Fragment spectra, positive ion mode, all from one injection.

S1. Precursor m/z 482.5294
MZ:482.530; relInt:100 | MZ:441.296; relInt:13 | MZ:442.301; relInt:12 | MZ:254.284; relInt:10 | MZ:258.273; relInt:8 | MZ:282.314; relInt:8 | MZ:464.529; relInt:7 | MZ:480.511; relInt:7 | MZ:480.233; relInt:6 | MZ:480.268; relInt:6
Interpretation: The ion is C32H68NO+. A better scan would help confirm this. It comes off at 12.3 min.

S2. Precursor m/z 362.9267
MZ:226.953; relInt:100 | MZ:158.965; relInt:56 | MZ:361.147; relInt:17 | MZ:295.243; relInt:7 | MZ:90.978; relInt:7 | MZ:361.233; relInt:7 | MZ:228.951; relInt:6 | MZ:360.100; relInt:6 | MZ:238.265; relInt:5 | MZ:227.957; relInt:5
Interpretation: Reads as inorganic or metal-containing ion. Confidence 0.80. It comes off at 12.3 min.

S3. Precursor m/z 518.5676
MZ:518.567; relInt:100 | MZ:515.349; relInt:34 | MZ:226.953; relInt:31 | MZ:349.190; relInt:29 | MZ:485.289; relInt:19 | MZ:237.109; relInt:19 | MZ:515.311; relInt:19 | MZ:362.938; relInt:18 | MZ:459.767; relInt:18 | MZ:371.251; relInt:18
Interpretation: Tentative composition C36H72N+. Another ion of the same compound would help confirm this. Some main peaks are unassigned, so the spectrum may be mixed. It comes off at 12.4 min.

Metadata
Organism or sample type: Cyanobacteria
Acquired on: maXis
Study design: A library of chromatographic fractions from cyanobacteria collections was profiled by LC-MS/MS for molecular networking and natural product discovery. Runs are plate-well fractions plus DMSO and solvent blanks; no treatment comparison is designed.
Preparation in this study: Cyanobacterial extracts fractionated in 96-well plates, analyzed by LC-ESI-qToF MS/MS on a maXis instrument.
Method: LC-ESI-qToF MS/MS, maXis
Project: Cyanobacteria
MassIVE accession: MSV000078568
